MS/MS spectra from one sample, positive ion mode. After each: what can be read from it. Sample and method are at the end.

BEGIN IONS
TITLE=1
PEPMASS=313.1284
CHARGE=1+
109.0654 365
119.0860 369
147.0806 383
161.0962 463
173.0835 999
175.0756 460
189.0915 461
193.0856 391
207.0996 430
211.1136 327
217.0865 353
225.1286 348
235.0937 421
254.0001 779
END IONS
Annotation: Best ion formula, uncertain: C15H21O7+. (p = 0.58). Retention 4.5 min.
Peaks: 109.0654: C7H9O+; 119.0860: C9H11+; 147.0806: C10H11O+; 161.0962: C11H13O+; 175.0756: C11H11O2+; 189.0915: C12H13O2+; 193.0856: C11H13O3+; 217.0865: C13H13O3+ loss of C2H8O4

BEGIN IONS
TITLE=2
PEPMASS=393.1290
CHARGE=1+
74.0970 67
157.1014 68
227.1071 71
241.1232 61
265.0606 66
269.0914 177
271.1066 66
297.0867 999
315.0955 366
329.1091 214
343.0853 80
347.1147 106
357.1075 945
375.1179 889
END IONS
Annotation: Best ion formula, uncertain: C18H21N2O8+. Retention 4.6 min.

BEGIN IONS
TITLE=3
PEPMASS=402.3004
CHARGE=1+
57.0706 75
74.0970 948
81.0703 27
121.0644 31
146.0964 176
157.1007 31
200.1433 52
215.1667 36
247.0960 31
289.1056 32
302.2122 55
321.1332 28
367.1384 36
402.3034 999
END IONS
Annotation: Ion C25H40NO3+, likely [M+H]+ of C25H39NO3; structure open. (p = 0.75). Retention 4.8 min.
Ranked candidates for C25H39NO3 [M+H]+: 7-[12-(diethylamino)dodecoxy]chromen-2-one, CCN(CC)CCCCCCCCCCCCOc1ccc2ccc(=O)oc2c1: 0.14; none of these: 0.86
Peaks: 57.0706: C4H9+; 74.0970: C4H12N+; 146.0964: C10H12N+; 200.1433: C14H18N+; 302.2122: C19H28NO2+; 402.3034: C25H40NO3+ (precursor)

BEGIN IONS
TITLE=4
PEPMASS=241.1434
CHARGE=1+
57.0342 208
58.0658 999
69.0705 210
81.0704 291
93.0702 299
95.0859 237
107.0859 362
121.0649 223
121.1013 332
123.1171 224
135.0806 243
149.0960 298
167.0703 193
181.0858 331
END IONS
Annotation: Ion C13H21O4+, likely [M+H]+ of C13H20O4; structure open. (p = 0.84). Retention 4.9 min.
Peaks: 57.0342: C3H5O+; 69.0705: C5H9+; 81.0704: C6H9+; 93.0702: C7H9+; 95.0859: C7H11+; 107.0859: C8H11+; 121.0649: C8H9O+; 121.1013: C9H13+; 123.1171: C9H15+; 135.0806: C9H11O+; 149.0960: C10H13O+ loss of C3H8O3; 167.0703: C9H11O3+ loss of C4H10O; 181.0858: C10H13O3+ loss of C3H8O

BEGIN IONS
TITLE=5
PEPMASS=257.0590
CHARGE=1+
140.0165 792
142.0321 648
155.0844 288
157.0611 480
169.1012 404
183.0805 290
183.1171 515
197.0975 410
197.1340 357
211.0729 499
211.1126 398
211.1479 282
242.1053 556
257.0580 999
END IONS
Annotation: Fragments with one fitting formula: 157.0611 C6H9N2O3+. No confident formula. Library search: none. Retention 5.3 min.

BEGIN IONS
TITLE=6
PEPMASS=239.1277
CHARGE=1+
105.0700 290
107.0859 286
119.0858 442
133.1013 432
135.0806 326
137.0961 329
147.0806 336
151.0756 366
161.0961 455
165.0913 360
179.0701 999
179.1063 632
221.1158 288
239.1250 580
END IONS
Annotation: Losses from the precursor: C2H4O2 to 179.1063, C5H8O4 to 107.0859. Fragments with one fitting formula: 147.0806 C10H11O+, 137.0961 C9H13O+, 135.0806 C9H11O+, 133.1013 C10H13+, 119.0858 C9H11+, 107.0859 C8H11+, 105.0700 C8H9+. No confident formula. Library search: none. Retention 5.3 min.

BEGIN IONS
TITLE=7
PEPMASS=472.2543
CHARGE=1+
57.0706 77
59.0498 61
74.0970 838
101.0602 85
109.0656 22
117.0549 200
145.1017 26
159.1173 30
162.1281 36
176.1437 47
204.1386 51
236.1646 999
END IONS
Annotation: Ranked ion formulas (unconfirmed): C23H38NO9+ (score 0.81, explains 87%). Under C23H38NO9+: fragments: 236.1646 C14H22NO2+, 204.1386 C13H18NO+, 176.1437 C12H18N+, 117.0549 C5H9O3+, 101.0602 C5H9O2+, 59.0498 C3H7O+, 57.0706 C4H9+. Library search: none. Retention 5.4 min.

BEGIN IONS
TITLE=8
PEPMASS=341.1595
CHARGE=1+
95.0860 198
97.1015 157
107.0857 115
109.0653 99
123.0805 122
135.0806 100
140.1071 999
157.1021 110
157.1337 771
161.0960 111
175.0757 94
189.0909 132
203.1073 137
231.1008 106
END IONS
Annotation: Best ion formula, uncertain: C17H25O7+. Much of the strong signal is not assigned to this ion. Retention 5.5 min.

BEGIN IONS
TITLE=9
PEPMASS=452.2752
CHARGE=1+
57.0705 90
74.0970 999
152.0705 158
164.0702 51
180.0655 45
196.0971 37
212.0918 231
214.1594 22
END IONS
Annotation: Fragments with one fitting formula: 74.0970 C4H12N+, 57.0705 C4H9+. Ranked ion formulas (unconfirmed): C23H38N3O6+ (score 0.48, explains 81%). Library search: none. Retention 5.7 min.

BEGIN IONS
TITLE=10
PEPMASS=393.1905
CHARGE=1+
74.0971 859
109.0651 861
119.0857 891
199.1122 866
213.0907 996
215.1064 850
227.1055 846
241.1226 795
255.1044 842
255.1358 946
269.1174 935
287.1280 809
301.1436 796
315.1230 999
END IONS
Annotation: Best ion formula, uncertain: C21H29O7+. (p = 0.84). Retention 5.8 min.
Peaks: 109.0651: C7H9O+; 119.0857: C9H11+; 199.1122: C14H15O+; 213.0907: C14H13O2+; 215.1064: C14H15O2+; 241.1226: C16H17O2+; 287.1280: C17H19O4+; 301.1436: C18H21O4+ loss of C3H8O3; 315.1230: C18H19O5+ loss of C3H10O2

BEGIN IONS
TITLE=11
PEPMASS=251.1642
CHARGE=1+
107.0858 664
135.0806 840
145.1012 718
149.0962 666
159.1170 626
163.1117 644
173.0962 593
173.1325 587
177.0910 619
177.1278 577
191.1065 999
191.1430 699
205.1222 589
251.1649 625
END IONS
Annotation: Ion C15H23O3+, likely [M+H]+ of C15H22O3; structure open. (p = 0.86). Retention 5.9 min.
Peaks: 107.0858: C8H11+; 135.0806: C9H11O+; 145.1012: C11H13+; 149.0962: C10H13O+; 159.1170: C12H15+ loss of C3H8O3; 163.1117: C11H15O+ loss of C4H8O2; 173.0962: C12H13O+ loss of C3H10O2; 173.1325: C13H17+ loss of C2H6O3; 177.0910: C11H13O2+ loss of C4H10O; 177.1278: C12H17O+ loss of C3H6O2; 191.1065: C12H15O2+ loss of C3H8O; 191.1430: C13H19O+ loss of C2H4O2; 205.1222: C13H17O2+ loss of C2H6O; 251.1649: C15H23O3+ (precursor)

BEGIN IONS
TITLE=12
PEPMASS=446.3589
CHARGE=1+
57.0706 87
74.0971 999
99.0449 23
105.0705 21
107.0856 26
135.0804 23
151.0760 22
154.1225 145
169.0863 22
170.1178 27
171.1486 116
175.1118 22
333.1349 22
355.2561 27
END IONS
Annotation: Fragments with one fitting formula: 74.0971 C4H12N+. Ranked ion formulas (unconfirmed): C23H48N3O5+ (score 0.12, explains 60%). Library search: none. Retention 6.1 min.

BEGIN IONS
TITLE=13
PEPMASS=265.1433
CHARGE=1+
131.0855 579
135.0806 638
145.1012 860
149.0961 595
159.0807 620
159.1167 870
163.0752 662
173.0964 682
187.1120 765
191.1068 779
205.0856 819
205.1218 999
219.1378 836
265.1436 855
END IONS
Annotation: Ion formula C15H21O4+; adduct and structure open. (p = 1.00). Retention 6.3 min.
Peaks: 131.0855: C10H11+; 135.0806: C9H11O+; 145.1012: C11H13+; 149.0961: C10H13O+; 159.0807: C11H11O+; 159.1167: C12H15+; 163.0752: C10H11O2+; 173.0964: C12H13O+ loss of C3H8O3; 187.1120: C13H15O+ loss of C2H6O3; 191.1068: C12H15O2+ loss of C3H6O2; 205.0856: C12H13O3+ loss of C3H8O; 219.1378: C14H19O2+ loss of CH2O2; 265.1436: C15H21O4+ (precursor)

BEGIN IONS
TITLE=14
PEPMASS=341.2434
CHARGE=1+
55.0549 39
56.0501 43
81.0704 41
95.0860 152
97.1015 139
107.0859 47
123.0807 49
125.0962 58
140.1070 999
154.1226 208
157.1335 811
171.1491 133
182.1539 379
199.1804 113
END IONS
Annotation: Ion C18H33N2O4+, likely [M+H]+ of C18H32N2O4; structure open. (p = 0.83). Retention 6.4 min.
Peaks: 56.0501: C3H6N+; 81.0704: C6H9+; 95.0860: C7H11+; 97.1015: C7H13+; 107.0859: C8H11+; 123.0807: C8H11O+; 125.0962: C8H13O+; 140.1070: C8H14NO+; 154.1226: C9H16NO+; 157.1335: C8H17N2O+; 171.1491: C9H19N2O+; 182.1539: C11H20NO+; 199.1804: C11H23N2O+

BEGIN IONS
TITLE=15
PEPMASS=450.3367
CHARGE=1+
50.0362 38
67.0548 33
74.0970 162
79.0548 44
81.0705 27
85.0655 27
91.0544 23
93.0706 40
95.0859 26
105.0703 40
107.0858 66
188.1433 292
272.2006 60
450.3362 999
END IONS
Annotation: Fragments with one fitting formula: 107.0858 C8H11+, 105.0703 C8H9+, 95.0859 C7H11+, 93.0706 C7H9+, 91.0544 C7H7+, 85.0655 C5H9O+, 81.0705 C6H9+, 79.0548 C6H7+, 74.0970 C4H12N+, 67.0548 C5H7+. No confident formula. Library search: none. Retention 6.4 min.

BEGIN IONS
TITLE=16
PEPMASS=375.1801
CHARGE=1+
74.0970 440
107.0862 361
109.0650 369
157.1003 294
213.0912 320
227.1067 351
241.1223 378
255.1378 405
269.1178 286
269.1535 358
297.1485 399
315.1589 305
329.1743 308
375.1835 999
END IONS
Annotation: Ion formula C21H27O6+; adduct and structure open. (p = 1.00). Retention 6.6 min.
Peaks: 107.0862: C8H11+; 109.0650: C7H9O+; 213.0912: C14H13O2+; 227.1067: C15H15O2+; 241.1223: C16H17O2+; 255.1378: C17H19O2+; 269.1178: C17H17O3+; 269.1535: C18H21O2+; 297.1485: C19H21O3+ loss of C2H6O3; 375.1835: C21H27O6+ (precursor)

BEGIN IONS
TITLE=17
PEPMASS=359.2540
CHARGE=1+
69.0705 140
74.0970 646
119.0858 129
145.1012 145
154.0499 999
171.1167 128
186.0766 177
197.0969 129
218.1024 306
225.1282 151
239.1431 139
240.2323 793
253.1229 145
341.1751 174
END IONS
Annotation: Fragments with one fitting formula: 154.0499 C7H8NO3+, 145.1012 C11H13+, 119.0858 C9H11+, 74.0970 C4H12N+, 69.0705 C5H9+. No confident formula. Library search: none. Retention 6.7 min.

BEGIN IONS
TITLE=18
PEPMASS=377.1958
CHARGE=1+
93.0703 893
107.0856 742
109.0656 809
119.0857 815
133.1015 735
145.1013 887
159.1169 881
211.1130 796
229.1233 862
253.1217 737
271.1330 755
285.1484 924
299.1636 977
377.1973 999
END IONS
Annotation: Ion C21H29O6+, likely [M+H]+ of C21H28O6; structure open. (p = 0.84). Retention 6.7 min.
Ranked candidates for C21H28O6 [M+H]+: picrasin B, COC1=C(C)C2CC(=O)OC3CC4C(C)CC(O)C(=O)C4(C)C(C1=O)C32C: 0.15; COC1=CCC2CC3OC(=O)C=C4C(C)C(OC)C(O)C(C2(C)C1=O)C43C: 0.04; none of these: 0.81
Peaks: 93.0703: C7H9+; 107.0856: C8H11+; 109.0656: C7H9O+; 119.0857: C9H11+; 133.1015: C10H13+; 145.1013: C11H13+; 159.1169: C12H15+; 211.1130: C15H15O+; 229.1233: C15H17O2+; 271.1330: C17H19O3+; 285.1484: C18H21O3+ loss of C3H8O3; 377.1973: C21H29O6+ (precursor)

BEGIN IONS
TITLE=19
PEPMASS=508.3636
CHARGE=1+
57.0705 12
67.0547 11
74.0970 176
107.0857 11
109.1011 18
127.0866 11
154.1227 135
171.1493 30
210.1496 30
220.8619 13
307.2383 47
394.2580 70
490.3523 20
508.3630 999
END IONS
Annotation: Best ion formula, uncertain: C29H50NO6+. (p = 0.67). Retention 6.7 min.
Peaks: 57.0705: C4H9+; 67.0547: C5H7+; 74.0970: C4H12N+; 107.0857: C8H11+; 109.1011: C8H13+; 154.1227: C9H16NO+; 210.1496: C12H20NO2+; 508.3630: C29H50NO6+ (precursor)

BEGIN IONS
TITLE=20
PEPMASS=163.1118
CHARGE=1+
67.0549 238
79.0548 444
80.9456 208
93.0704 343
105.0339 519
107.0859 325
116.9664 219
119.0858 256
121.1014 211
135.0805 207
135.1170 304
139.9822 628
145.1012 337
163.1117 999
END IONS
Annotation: Ion formula C11H15O+; adduct and structure open. (p = 1.00). Retention 6.7 min.
Peaks: 67.0549: C5H7+ loss of C6H8O; 79.0548: C6H7+ loss of C5H8O; 93.0704: C7H9+ loss of C4H6O; 105.0339: C7H5O+ loss of C4H10; 107.0859: C8H11+ loss of C3H4O; 119.0858: C9H11+ loss of C2H4O; 121.1014: C9H13+ loss of C2H2O; 135.0805: C9H11O+ loss of C2H4; 135.1170: C10H15+ loss of CO; 145.1012: C11H13+ loss of H2O; 163.1117: C11H15O+ (precursor)

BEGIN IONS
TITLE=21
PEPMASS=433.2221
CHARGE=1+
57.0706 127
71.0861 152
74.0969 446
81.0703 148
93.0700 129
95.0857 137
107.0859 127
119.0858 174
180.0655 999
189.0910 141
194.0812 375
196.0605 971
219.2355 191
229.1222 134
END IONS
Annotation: Best ion formula, uncertain: C24H33O7+. Much of the strong signal is not assigned to this ion. Retention 6.9 min.

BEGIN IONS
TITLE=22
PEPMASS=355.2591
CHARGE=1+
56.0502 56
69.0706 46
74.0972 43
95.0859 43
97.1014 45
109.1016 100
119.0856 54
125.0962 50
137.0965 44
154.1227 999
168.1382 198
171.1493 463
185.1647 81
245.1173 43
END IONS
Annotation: Ranked ion formulas (unconfirmed): C19H35N2O4+ (score 0.51, explains 69%). The first would be C19H34N2O4 as [M+H]+. Under C19H35N2O4+: assigned ions: 185.1647 C10H21N2O+, 171.1493 C9H19N2O+, 168.1382 C10H18NO+, 154.1227 C9H16NO+, 137.0965 C9H13O+, 125.0962 C8H13O+, 119.0856 C9H11+, 109.1016 C8H13+, 97.1014 C7H13+, 95.0859 C7H11+, 74.0972 C4H12N+, 69.0706 C5H9+, 56.0502 C3H6N+. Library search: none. Retention 6.9 min.

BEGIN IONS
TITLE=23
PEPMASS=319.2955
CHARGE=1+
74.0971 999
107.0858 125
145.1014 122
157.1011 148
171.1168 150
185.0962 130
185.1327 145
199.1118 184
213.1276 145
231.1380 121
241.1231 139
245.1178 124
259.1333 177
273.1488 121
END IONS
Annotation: Fragments with one fitting formula: 107.0858 C8H11+, 74.0971 C4H12N+. No confident formula. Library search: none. Retention 7.0 min.

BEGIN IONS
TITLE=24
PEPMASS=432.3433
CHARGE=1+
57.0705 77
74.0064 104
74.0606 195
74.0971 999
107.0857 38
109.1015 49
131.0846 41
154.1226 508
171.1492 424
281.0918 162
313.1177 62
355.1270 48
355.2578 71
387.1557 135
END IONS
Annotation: Ranked ion formulas (unconfirmed): C22H46N3O5+ (score 0.50, explains 70%). Under C22H46N3O5+: fragment formulas: 171.1492 C9H19N2O+, 154.1226 C9H16NO+, 109.1015 C8H13+, 74.0971 C4H12N+, 74.0606 C3H8NO+, 57.0705 C4H9+. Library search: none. Retention 7.0 min.

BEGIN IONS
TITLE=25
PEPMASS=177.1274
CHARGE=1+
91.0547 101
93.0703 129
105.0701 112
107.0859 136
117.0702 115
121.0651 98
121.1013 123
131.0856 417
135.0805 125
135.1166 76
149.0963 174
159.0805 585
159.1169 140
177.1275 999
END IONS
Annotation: Ion formula C12H17O+; adduct and structure open. (p = 1.00). Retention 7.1 min.
Peaks: 91.0547: C7H7+ loss of C5H10O; 93.0703: C7H9+ loss of C5H8O; 105.0701: C8H9+ loss of C4H8O; 107.0859: C8H11+ loss of C4H6O; 117.0702: C9H9+ loss of C3H8O; 121.0651: C8H9O+ loss of C4H8; 121.1013: C9H13+ loss of C3H4O; 131.0856: C10H11+ loss of C2H6O; 135.0805: C9H11O+ loss of C3H6; 135.1166: C10H15+ loss of C2H2O; 149.0963: C10H13O+ loss of C2H4; 159.1169: C12H15+ loss of H2O; 177.1275: C12H17O+ (precursor)

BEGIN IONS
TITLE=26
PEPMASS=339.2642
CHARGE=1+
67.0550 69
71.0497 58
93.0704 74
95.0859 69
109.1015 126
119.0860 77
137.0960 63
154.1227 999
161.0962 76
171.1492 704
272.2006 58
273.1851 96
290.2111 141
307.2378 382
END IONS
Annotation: Best ion formula, uncertain: C19H35N2O3+. (p = 0.75). Retention 7.1 min.
Peaks: 67.0550: C5H7+; 71.0497: C4H7O+; 93.0704: C7H9+; 95.0859: C7H11+; 109.1015: C8H13+; 119.0860: C9H11+; 137.0960: C9H13O+; 154.1227: C9H16NO+; 161.0962: C11H13O+; 171.1492: C9H19N2O+

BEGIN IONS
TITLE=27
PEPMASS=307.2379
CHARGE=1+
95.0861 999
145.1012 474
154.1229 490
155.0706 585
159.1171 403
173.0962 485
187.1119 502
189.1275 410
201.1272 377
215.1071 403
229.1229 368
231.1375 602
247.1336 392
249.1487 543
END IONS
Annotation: Best ion formula, uncertain: C18H31N2O2+. (p = 0.83). Retention 7.1 min.
Peaks: 95.0861: C7H11+; 145.1012: C11H13+; 154.1229: C9H16NO+; 159.1171: C12H15+; 189.1275: C13H17O+

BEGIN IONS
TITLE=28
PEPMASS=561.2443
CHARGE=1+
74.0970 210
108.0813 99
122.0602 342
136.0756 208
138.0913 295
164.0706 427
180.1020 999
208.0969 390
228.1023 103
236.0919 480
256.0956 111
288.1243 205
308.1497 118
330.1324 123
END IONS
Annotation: Ranked ion formulas (unconfirmed): C28H37N2O10+ (score 0.90, explains 100%). The first would be C28H36N2O10 as [M+H]+. Under C28H37N2O10+: fragment formulas: 308.1497 C16H22NO5+, 288.1243 C16H18NO4+, 236.0919 C12H14NO4+, 228.1023 C14H14NO2+, 208.0969 C11H14NO3+, 180.1020 C10H14NO2+, 164.0706 C9H10NO2+, 138.0913 C8H12NO+, 136.0756 C8H10NO+, 122.0602 C7H8NO+, 108.0813 C7H10N+, 74.0970 C4H12N+. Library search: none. Retention 7.2 min.

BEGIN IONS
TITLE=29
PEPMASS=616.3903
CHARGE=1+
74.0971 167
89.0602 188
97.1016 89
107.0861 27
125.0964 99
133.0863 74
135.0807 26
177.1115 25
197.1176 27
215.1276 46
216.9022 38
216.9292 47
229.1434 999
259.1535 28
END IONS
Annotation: Best ion formula, uncertain: C28H58NO13+. The call may need more than this one scan. (p = 0.65). Retention 7.4 min.
Peaks: 89.0602: C4H9O2+; 97.1016: C7H13+; 125.0964: C8H13O+; 133.0863: C6H13O3+; 215.1276: C11H19O4+; 229.1434: C12H21O4+

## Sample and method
Source given for the study: environmental samples
Mass spectrometer: Q Exactive HF
Preparation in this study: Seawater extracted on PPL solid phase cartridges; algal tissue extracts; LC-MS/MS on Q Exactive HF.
Water position: Benthos
Material: seawater dissolved organic matter
Extract: PPL solid phase extraction
Setting: kelp forest site 1
Project: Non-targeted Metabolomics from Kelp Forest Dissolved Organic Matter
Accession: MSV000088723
